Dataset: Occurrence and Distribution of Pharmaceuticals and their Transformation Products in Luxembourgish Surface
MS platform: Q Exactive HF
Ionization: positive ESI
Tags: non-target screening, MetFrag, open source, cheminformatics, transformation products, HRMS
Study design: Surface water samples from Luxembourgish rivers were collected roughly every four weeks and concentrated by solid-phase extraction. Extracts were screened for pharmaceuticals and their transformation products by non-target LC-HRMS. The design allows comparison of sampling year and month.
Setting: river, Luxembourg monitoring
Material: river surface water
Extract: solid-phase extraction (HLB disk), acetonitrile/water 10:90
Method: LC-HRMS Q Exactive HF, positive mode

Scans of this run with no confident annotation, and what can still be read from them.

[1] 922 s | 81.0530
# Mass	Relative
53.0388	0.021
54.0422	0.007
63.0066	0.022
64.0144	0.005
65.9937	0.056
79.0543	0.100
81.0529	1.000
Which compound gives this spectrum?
Ion formula probably C5H6N+. The selected precursor is its M+1 isotope peak.

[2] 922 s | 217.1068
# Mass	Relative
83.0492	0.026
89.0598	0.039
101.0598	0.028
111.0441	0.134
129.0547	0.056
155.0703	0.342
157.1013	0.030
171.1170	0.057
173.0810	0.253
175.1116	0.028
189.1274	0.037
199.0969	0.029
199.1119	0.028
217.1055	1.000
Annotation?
Ranked ion formulas (unconfirmed): C10H17O5+ (62% of fragment height). Top candidate: [M+H]+ of C10H16O5. If C10H17O5+: assigned ions: 199.0969 C10H15O4+, 173.0810 C8H13O4+, 155.0703 C8H11O3+, 129.0547 C6H9O3+, 111.0441 C6H7O2+, 101.0598 C5H9O2+, 89.0598 C4H9O2+, 83.0492 C5H7O+. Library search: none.

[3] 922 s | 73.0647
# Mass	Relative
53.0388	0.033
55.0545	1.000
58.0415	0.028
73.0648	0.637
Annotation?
Likely formula C4H8O ([M+H]+, ion C4H9O+). (p = 0.95).
Peaks:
- 55.0545 = C4H7+ loss of H2O
- 73.0648 = C4H9O+ (precursor)
Ranked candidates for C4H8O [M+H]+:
- Butanone, CCC(C)=O: 47%
- 2-methylpropanal, CC(C)C=O: 11%
- not listed: 42%

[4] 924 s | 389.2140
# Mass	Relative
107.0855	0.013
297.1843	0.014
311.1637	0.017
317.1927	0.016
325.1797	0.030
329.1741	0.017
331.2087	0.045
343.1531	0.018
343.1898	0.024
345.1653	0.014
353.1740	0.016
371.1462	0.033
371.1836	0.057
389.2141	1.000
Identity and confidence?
Ion formula probably C17H34NaO8+. This ion alone may not settle the call.

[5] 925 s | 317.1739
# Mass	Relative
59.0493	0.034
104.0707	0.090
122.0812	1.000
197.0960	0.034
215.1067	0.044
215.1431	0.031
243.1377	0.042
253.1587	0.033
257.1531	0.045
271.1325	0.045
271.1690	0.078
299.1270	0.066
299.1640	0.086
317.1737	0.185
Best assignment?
Ion formula probably C19H25O4+. A better scan would help confirm this. Much of the strong signal is not assigned to this ion.

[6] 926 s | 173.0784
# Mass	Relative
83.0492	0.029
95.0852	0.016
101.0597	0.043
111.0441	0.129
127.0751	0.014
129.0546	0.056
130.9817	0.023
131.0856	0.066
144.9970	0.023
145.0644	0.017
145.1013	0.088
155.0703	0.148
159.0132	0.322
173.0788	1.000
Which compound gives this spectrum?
Ion formula probably C6H14NaO4+. This spectrum alone may not be enough to confirm it.

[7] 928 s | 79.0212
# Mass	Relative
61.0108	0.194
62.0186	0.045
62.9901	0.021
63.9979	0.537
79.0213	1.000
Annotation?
[M+H]+ of C2H6OS: Dimethyl sulfoxide, C[S+](C)[O-]. (p = 0.90).
Peaks:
- 61.0108 = C2H5S+ loss of H2O
- 79.0213 = C2H7OS+ (precursor)
Ranked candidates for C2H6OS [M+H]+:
- Dimethyl sulfoxide, C[S+](C)[O-]: 90%
- not listed: 10%

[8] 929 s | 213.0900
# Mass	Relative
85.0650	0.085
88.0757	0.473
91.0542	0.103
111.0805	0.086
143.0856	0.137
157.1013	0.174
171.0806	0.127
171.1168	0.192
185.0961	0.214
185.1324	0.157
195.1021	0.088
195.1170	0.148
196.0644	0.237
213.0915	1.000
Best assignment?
Ion formula probably C14H13O2+. A better scan would help confirm this.

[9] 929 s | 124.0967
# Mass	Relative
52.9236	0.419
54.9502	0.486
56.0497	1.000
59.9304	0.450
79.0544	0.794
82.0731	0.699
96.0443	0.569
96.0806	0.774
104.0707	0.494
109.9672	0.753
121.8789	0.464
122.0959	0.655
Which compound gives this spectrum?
Ion formula probably C4H14NO3+. This ion alone may not settle the call.

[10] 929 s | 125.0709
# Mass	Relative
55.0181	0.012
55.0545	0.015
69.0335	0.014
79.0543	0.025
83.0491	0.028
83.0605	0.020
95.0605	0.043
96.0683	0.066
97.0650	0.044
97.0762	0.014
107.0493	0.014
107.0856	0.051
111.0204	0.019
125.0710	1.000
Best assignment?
Likely formula C6H8N2O ([M+H]+, ion C6H9N2O+). (p = 0.83).
Peaks:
- 55.0181 = C3H3O+ loss of C3H6N2
- 55.0545 = C4H7+ loss of C2H2N2O
- 69.0335 = C4H5O+ loss of C2H4N2
- 83.0491 = C5H7O+ loss of CH2N2
- 83.0605 = C4H7N2+ loss of C2H2O
- 95.0605 = C5H7N2+ loss of CH2O
- 97.0762 = C5H9N2+ loss of CO
- 125.0710 = C6H9N2O+ (precursor)
Ranked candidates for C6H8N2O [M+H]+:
- Cn1cnc(CC=O)c1: 23%
- 2-(3-methylimidazol-4-yl)acetaldehyde, Cn1cncc1CC=O: 7%
- not listed: 70%

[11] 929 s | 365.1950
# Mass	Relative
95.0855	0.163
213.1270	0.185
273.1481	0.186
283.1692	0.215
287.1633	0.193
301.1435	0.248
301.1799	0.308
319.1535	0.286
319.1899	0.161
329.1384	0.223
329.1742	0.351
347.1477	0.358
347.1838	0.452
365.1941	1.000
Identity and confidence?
Likely formula C20H28O6 ([M+H]+, ion C20H29O6+). (p = 0.84).
Peaks:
- 95.0855 = C7H11+
- 213.1270 = C15H17O+ loss of C5H12O5
- 273.1481 = C17H21O3+ loss of C3H8O3
- 283.1692 = C19H23O2+ loss of CH6O4
- 287.1633 = C18H23O3+ loss of C2H6O3
- 301.1435 = C18H21O4+ loss of C2H8O2
- 301.1799 = C19H25O3+ loss of CH2O2 + H2O
- 319.1535 = C18H23O5+ loss of C2H6O
- 319.1899 = C19H27O4+ loss of CH2O2
- 329.1742 = C20H25O4+ loss of 2 H2O
- 365.1941 = C20H29O6+ (precursor)

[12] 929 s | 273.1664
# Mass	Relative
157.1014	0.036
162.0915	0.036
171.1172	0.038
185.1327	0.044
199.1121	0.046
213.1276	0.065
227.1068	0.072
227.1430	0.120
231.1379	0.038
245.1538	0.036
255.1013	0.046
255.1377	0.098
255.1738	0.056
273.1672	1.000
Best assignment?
Small ions: 171.1172 C13H15+, 157.1014 C12H13+. Formula: undetermined. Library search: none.

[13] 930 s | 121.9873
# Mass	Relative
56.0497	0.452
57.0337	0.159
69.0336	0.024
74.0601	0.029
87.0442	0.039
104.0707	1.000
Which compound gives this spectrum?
Formula: undetermined. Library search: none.

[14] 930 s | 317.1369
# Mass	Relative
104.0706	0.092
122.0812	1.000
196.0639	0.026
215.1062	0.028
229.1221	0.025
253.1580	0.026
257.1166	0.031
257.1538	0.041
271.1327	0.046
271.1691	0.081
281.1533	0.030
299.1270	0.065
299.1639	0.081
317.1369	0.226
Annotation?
Ion formula probably C16H22NaO5+. This ion alone may not settle the call. Much of the strong signal is not assigned to this ion.

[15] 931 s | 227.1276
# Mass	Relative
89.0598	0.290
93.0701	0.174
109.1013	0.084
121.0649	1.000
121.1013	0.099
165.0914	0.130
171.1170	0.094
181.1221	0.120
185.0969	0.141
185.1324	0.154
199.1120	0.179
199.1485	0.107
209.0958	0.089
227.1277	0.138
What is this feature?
Tentatively 2-[2-(2-phenoxyethoxy)ethoxy]ethanol, OCCOCCOCCOc1ccccc1 (C12H18O4, [M+H]+). (p = 0.57).
Peaks:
- 89.0598 = C4H9O2+ loss of C8H10O2
- 93.0701 = C7H9+ loss of C5H10O4
- 109.1013 = C8H13+ loss of C4H6O4
- 121.0649 = C8H9O+ loss of C4H10O3
- 121.1013 = C9H13+ loss of C3H6O4
- 165.0914 = C10H13O2+ loss of C2H6O2
- 181.1221 = C11H17O2+ loss of CH2O2
- 227.1277 = C12H19O4+ (precursor)
Ranked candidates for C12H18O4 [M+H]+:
- 2-[2-(2-phenoxyethoxy)ethoxy]ethanol, OCCOCCOCCOc1ccccc1: 57%
- 2-[1-(2-phenoxyethoxy)ethoxy]ethanol, CC(OCCO)OCCOc1ccccc1: 5%
- not listed: 38%
